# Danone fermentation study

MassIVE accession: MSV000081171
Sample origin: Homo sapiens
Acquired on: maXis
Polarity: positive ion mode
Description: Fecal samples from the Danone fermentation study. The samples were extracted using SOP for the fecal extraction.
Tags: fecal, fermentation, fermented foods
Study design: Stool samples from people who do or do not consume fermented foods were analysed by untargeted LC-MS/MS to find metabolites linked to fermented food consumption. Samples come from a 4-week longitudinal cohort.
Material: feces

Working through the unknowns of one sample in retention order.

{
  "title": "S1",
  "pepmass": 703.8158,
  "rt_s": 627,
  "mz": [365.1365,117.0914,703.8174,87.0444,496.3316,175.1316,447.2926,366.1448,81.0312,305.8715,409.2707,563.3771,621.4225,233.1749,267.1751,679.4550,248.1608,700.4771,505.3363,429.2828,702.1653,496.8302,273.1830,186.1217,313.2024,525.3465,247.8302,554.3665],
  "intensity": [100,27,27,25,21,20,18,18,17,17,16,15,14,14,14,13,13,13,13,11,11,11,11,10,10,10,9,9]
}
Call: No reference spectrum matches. Formula: undetermined. Small ions: 117.0914 C6H13O2+, 87.0444 C4H7O2+.

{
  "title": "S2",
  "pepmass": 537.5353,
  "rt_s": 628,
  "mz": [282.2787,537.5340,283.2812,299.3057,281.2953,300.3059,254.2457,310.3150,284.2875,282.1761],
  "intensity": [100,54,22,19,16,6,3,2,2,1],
  "label": ["C18H36NO+","precursor","","C18H39N2O+","C18H37N2+","","","","",""]
}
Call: [M+H]+ of C34H68N2O2; a weak lead is N-[2-(hexadecanoylamino)ethyl]hexadecanamide, CCCCCCCCCCCCCCCC(=O)NCCNC(=O)CCCCCCCCCCCCCCC or something close to it. Estimated probability 0.68.
Chance of each structure for C34H68N2O2 [M+H]+: 0.68 N-[2-(hexadecanoylamino)ethyl]hexadecanamide, CCCCCCCCCCCCCCCC(=O)NCCNC(=O)CCCCCCCCCCCCCCC; 0.32 something else

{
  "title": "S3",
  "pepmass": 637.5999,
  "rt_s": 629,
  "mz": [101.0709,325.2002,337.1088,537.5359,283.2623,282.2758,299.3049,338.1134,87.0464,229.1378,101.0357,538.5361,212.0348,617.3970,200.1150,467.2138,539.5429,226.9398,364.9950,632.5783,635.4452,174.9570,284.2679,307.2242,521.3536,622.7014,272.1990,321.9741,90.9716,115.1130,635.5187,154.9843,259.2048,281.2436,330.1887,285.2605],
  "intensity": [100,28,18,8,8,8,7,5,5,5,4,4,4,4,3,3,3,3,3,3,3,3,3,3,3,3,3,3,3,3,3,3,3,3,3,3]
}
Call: Reads as inorganic or metal-containing ion. A better scan would help confirm this. Estimated probability 0.78.

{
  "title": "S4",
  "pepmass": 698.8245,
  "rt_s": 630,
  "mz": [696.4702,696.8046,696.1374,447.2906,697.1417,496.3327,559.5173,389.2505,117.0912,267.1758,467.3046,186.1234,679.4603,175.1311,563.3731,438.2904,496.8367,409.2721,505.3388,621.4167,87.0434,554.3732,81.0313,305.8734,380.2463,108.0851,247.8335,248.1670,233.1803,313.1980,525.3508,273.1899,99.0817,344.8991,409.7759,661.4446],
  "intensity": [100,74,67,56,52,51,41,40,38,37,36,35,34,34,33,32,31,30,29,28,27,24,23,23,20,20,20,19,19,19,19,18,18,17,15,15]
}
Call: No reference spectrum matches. Formula: undetermined. Small ions: 117.0912 C6H13O2+, 87.0434 C4H7O2+.

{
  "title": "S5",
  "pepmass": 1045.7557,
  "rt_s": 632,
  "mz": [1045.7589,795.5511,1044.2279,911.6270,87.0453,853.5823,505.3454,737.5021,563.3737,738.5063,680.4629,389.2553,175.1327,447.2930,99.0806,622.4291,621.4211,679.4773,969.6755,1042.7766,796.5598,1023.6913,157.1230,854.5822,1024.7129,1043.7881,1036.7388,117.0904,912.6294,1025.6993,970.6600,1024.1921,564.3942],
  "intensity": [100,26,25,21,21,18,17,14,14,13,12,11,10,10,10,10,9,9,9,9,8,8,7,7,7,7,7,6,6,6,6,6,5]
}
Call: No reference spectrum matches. Formula: undetermined. Small ions: 157.1230 C9H17O2+, 99.0806 C6H11O+.

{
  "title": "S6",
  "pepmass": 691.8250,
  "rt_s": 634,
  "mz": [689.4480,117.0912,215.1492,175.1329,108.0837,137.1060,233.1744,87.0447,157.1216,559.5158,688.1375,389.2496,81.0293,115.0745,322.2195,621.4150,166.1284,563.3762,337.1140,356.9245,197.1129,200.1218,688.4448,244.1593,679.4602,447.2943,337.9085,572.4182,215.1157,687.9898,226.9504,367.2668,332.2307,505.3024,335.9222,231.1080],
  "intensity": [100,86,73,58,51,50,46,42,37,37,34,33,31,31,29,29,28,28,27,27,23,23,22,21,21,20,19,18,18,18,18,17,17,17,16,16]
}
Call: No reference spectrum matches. Formula: undetermined. Small ions: 117.0912 C6H13O2+, 87.0447 C4H7O2+.

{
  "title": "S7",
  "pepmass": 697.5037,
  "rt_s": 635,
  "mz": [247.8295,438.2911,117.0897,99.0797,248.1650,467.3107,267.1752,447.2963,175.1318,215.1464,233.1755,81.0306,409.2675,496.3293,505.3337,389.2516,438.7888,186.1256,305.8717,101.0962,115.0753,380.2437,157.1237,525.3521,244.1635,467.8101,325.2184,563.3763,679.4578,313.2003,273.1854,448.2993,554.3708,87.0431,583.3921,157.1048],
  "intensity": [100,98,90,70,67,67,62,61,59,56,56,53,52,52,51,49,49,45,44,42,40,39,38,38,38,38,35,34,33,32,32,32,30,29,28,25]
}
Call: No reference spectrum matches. Formula: undetermined. Small ions: 101.0962 C6H13O+, 87.0431 C4H7O2+.

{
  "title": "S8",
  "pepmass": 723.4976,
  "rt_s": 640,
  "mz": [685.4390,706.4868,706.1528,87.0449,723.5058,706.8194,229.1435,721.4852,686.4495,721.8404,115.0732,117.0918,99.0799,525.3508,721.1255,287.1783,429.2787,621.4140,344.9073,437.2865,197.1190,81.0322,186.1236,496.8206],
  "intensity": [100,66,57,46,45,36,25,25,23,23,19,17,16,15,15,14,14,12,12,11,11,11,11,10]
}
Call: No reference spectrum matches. Formula: undetermined. Small ions: 117.0918 C6H13O2+, 87.0449 C4H7O2+.

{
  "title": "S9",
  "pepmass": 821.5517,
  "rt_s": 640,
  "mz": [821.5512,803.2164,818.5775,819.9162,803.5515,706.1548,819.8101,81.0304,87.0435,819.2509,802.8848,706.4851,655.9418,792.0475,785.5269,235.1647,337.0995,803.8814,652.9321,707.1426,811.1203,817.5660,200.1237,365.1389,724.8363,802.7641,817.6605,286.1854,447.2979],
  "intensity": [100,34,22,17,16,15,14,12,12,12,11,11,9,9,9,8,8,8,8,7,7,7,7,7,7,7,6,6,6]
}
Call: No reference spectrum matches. Formula: undetermined. Losses from the precursor: 2 H2O to 785.5269. Small ions: 87.0435 C4H7O2+.

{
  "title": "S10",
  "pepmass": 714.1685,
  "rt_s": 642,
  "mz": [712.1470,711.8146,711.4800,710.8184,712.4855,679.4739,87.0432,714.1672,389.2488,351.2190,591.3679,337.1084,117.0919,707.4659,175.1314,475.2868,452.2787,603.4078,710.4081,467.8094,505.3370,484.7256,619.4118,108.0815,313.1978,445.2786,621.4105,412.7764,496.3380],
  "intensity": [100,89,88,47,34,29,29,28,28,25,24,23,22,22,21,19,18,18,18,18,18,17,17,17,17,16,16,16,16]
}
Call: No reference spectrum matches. Formula: undetermined. Small ions: 108.0815 C7H10N+, 87.0432 C4H7O2+.

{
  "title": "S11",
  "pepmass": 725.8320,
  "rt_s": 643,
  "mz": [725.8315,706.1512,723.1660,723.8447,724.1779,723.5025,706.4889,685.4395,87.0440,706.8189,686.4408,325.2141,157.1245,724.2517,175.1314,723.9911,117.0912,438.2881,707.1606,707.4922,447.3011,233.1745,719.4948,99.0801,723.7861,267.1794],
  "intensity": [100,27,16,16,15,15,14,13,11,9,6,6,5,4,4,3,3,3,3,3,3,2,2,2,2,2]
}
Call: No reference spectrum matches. Formula: undetermined. Small ions: 117.0912 C6H13O2+, 87.0440 C4H7O2+.

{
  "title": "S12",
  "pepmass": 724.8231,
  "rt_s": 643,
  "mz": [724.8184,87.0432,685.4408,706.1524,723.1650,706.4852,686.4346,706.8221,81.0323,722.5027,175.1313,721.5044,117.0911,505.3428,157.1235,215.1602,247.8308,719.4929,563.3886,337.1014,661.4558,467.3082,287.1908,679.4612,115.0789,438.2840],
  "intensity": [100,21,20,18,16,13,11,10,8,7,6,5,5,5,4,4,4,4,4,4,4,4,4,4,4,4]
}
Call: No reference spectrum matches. Formula: undetermined. Small ions: 117.0911 C6H13O2+, 87.0432 C4H7O2+.

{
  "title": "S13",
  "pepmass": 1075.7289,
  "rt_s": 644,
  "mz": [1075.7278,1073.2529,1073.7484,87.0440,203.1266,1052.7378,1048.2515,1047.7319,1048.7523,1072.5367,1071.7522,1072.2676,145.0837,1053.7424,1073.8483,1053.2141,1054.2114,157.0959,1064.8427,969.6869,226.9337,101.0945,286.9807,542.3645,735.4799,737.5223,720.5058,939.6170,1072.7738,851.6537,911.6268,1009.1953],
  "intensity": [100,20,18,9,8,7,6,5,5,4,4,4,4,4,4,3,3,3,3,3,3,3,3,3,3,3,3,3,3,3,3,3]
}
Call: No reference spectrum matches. Formula: undetermined. Losses from the precursor: CO to 1047.7319. Small ions: 87.0440 C4H7O2+.

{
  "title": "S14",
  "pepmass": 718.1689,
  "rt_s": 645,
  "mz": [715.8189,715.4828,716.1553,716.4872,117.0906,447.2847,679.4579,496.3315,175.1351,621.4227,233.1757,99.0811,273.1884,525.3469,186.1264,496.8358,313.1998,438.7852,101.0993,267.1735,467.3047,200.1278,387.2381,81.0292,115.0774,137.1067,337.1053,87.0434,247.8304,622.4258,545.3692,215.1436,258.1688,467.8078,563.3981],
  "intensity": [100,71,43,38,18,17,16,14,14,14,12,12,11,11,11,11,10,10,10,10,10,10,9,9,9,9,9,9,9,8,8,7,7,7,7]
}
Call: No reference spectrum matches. Formula: undetermined. Small ions: 137.1067 C8H13N2+, 99.0811 C6H11O+, 87.0434 C4H7O2+.

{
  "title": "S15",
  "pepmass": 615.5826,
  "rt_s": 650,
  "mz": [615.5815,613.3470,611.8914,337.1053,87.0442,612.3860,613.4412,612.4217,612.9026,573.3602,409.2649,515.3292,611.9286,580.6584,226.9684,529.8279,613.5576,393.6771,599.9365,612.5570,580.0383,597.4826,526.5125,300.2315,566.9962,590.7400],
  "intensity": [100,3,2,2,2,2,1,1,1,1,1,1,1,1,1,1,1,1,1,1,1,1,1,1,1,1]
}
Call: Tentative composition C38H76N2NaO2+. Another ion of the same compound would help confirm this.
